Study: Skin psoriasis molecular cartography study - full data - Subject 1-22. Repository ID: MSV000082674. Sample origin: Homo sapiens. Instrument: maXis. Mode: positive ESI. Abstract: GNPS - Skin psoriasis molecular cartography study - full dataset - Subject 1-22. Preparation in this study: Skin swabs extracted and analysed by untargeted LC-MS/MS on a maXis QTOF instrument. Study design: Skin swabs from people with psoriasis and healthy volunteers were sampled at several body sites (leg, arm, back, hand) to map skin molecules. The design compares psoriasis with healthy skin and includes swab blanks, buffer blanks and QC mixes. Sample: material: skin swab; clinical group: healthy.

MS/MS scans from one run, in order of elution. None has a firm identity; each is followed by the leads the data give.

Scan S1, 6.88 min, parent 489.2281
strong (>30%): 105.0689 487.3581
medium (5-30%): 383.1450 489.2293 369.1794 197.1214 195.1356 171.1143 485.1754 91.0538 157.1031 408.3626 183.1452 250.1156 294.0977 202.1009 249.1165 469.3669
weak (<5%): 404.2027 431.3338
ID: Tentative composition C30H33O6+. This ion alone may not settle the call.
Peaks:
  489.2293 precursor
  105.0689 C8H9+
  91.0538 C7H7+

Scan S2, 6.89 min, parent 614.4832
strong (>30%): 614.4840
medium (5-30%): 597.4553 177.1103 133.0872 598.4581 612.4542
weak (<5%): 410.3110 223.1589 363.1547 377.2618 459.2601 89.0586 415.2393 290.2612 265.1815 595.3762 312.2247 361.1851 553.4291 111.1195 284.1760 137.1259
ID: Tentative composition C31H68NO10+. This scan alone may not settle the call.

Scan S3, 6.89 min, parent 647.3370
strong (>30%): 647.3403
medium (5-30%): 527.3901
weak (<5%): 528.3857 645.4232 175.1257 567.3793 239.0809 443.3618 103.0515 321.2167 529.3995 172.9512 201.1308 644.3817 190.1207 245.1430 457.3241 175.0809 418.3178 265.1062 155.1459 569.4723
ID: Mass differences fit SO3 to 567.3793.

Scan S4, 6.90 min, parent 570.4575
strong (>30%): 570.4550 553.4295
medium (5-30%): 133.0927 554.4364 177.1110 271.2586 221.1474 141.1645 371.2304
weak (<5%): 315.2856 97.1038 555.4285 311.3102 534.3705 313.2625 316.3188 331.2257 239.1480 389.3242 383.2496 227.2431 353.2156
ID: The ion is C29H64NO9+. This scan alone may not settle the call.

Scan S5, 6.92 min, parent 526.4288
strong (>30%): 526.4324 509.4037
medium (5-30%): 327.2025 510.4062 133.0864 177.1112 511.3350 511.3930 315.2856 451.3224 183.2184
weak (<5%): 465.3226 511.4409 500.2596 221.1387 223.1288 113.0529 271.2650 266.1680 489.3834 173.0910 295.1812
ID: Likely formula C27H56O8 ([M+NH4]+, ion C27H60NO8+). This scan alone may not settle the call.
Peaks:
  526.4324 precursor
  509.4037 C27H57O8+
  327.2025 C14H31O8+
  271.2650 C17H35O2+
Chance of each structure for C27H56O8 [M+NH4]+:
  CCCCCCCCCCCCCOCCOCCOCCOCCOCCOCCOCCO: 0.18
  CC(C)CCCCCCCCCCOCCOCCOCCOCCOCCOCCOCCO: 0.13
  none of these: 0.69

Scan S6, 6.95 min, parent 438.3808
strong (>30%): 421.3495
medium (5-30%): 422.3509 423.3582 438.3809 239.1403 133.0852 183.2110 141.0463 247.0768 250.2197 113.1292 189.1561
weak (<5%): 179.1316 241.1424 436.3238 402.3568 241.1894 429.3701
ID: Likely formula C23H48O6 ([M+NH4]+, ion C23H52NO6+). This scan alone may not settle the call.
Peaks:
  438.3809 precursor
  421.3495 C23H49O6+
  183.2110 C13H27+
Chance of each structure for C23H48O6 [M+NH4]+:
  2-[2-[2-[2-(2-tridecoxyethoxy)ethoxy]ethoxy]ethoxy]ethanol, CCCCCCCCCCCCCOCCOCCOCCOCCOCCO: 0.10
  CC(C)CCCCCCCCCCOCCOCCOCCOCCOCCO: 0.03
  none of these: 0.87

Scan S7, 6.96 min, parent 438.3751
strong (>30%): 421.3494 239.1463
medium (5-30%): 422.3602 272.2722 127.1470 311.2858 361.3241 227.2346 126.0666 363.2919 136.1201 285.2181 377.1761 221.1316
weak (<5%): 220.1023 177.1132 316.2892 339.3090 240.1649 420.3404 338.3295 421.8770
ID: Likely formula C23H48O6 ([M+NH4]+, ion C23H52NO6+). This scan alone may not settle the call.
Peaks:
  421.3494 C23H49O6+
  127.1470 C9H19+
Chance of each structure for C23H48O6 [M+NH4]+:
  2-[2-[2-[2-(2-tridecoxyethoxy)ethoxy]ethoxy]ethoxy]ethanol, CCCCCCCCCCCCCOCCOCCOCCOCCOCCO: 0.10
  CC(C)CCCCCCCCCCOCCOCCOCCOCCOCCO: 0.03
  none of these: 0.87

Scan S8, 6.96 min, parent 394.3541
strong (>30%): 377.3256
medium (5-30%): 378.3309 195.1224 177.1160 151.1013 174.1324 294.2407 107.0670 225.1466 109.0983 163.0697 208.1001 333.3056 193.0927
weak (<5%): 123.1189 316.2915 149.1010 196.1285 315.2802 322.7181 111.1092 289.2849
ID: Likely formula C21H44O5 ([M+NH4]+, ion C21H48NO5+). This scan alone may not settle the call.
Peaks:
  377.3256 C21H45O5+
  195.1224 C8H19O5+
Chance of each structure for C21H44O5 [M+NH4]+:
  2-[2-[2-(2-tridecoxyethoxy)ethoxy]ethoxy]ethanol, CCCCCCCCCCCCCOCCOCCOCCOCCO: 0.21
  2-[2-[2-[2-(11-methyldodecoxy)ethoxy]ethoxy]ethoxy]ethanol, CC(C)CCCCCCCCCCOCCOCCOCCOCCO: 0.09
  CCCCCCCCCC(C)CCOCCOCCOCCOCCO (in silico): 0.03
  none of these: 0.67

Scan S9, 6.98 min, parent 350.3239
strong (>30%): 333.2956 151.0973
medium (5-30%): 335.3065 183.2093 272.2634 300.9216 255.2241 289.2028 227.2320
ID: Tentative composition C19H44NO4+. This scan alone may not settle the call.

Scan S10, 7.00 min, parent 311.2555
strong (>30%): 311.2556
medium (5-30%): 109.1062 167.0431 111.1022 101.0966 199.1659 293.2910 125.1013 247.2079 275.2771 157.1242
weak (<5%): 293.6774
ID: Tentative composition C19H35O3+. This scan alone may not settle the call.

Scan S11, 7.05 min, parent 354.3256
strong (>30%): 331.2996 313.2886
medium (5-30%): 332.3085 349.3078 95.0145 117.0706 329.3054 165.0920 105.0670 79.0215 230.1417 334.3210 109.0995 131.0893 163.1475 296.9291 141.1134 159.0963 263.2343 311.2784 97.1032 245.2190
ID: Small ions: 117.0706 C9H9+.

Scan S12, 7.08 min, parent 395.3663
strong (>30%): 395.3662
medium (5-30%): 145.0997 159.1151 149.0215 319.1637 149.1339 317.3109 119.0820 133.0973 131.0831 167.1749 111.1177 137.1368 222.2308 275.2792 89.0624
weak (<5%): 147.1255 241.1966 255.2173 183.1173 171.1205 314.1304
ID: Tentative composition C29H47+. This scan alone may not settle the call.

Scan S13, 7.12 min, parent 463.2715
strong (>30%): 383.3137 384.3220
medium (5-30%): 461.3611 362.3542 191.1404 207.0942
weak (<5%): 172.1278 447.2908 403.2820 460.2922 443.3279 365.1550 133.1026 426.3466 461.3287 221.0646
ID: Tentatively 2-[2-(2-pentadecoxyethoxy)ethoxy]ethyl hydrogen sulfate, CCCCCCCCCCCCCCCOCCOCCOCCOS(=O)(=O)O or a related isomer (C21H44O7S, [M+Na]+).
Peaks:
  383.3137 C21H44NaO4+
Chance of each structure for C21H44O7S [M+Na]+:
  2-[2-(2-pentadecoxyethoxy)ethoxy]ethyl hydrogen sulfate, CCCCCCCCCCCCCCCOCCOCCOCCOS(=O)(=O)O: 0.56
  none of these: 0.44

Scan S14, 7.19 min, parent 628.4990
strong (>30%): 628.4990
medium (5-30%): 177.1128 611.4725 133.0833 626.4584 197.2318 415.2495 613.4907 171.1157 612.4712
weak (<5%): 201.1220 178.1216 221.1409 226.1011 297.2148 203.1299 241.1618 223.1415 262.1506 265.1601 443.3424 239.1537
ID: Tentative composition C32H70NO10+.

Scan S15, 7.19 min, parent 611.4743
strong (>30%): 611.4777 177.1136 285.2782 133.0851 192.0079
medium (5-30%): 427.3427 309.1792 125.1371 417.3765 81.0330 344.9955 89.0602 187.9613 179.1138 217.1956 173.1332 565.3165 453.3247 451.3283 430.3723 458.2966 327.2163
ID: Small ions: 173.1332 C13H17+, 89.0602 C4H9O2+. Possible markers: 89.0602 (polyethylene glycol unit).
